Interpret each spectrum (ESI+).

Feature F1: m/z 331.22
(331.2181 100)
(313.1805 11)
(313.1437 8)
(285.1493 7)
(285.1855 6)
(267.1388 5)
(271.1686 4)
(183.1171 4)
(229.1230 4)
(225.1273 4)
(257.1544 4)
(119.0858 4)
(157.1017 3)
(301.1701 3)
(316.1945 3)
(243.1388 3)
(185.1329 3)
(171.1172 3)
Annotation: Low-mass fragments fit 171.1172 C13H15+, 119.0858 C9H11+. Formula: undetermined. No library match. It comes off at 6.8 min.

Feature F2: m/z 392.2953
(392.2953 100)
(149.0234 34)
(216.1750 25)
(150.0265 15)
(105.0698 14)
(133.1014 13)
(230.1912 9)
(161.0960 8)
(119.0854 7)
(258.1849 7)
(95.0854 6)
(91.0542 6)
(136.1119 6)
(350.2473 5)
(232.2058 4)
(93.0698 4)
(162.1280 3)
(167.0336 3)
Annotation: Low-mass fragments fit 162.1280 C11H16N+, 136.1119 C9H14N+, 133.1014 C10H13+, 119.0854 C9H11+, 105.0698 C8H9+, 95.0854 C7H11+, 93.0698 C7H9+, 91.0542 C7H7+. Formula: undetermined. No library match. It comes off at 8.5 min.

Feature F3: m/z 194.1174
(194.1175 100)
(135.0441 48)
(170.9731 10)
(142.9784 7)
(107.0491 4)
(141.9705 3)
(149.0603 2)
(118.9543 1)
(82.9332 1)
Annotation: Low-mass fragments fit 107.0491 C7H7O+. Formula: undetermined. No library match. It comes off at 14.3 min.

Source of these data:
Source given for the study: environmental samples
Instrument: Q Exactive
Study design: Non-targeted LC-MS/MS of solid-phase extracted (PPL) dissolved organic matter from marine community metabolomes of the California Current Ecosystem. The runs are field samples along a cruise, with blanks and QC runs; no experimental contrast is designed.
Run details: material: seawater dissolved organic matter; latitude and longitude as deposited: 34.85 N, 121.42 W; extract: PPL solid-phase extraction, methanol elution; method: C18 reverse phase, positive ESI, Q Exactive
Dataset: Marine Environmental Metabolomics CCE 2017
